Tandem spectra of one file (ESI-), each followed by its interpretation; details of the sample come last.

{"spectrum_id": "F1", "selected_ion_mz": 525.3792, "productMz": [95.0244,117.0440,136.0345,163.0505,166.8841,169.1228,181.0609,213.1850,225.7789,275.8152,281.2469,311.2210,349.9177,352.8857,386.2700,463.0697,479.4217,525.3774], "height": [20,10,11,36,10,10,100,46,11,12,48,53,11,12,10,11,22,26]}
Ion formula C30H53O7-; adduct and structure open. A better scan would help confirm this. Much of the strong signal is not assigned to this ion. The spectrum may be mixed. RT 162 s. Collision energy 35.

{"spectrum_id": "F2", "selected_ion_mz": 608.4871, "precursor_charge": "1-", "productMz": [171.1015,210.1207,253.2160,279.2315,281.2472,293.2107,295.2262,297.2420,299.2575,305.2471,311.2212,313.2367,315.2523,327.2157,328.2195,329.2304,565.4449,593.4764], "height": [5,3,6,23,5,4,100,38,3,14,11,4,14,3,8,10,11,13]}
Formula candidates: C36H66NO6- 0.72. If right, neutral C36H67NO6, [M-H]-. If C36H66NO6-: peaks explained: 565.4449 C34H61O6-, 329.2304 C18H33O5-, 315.2523 C18H35O4-, 313.2367 C18H33O4-, 311.2212 C18H31O4-, 305.2471 C20H33O2-, 297.2420 C18H33O3-, 295.2262 C18H31O3-, 281.2472 C18H33O2-, 279.2315 C18H31O2-, 253.2160 C16H29O2-, 171.1015 C9H15O3-. RT 163 s. Collision energy 35.

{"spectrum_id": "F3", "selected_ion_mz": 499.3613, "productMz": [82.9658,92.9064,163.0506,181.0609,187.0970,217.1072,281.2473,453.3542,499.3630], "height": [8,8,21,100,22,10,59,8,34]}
Ion formula C28H51O7-; adduct and structure open. A better scan would help confirm this. The spectrum may be mixed. RT 163 s. Collision energy 35.

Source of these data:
Organism: Homo sapiens
Acquired on: Obitrap ID-X Tribrid
Decomposition stage: Skeletonised
Material: tibial bone
Method: HILIC, negative ESI, metabolomics
Time: 872 days post-mortem
Clinical group: deceased body donor
Title: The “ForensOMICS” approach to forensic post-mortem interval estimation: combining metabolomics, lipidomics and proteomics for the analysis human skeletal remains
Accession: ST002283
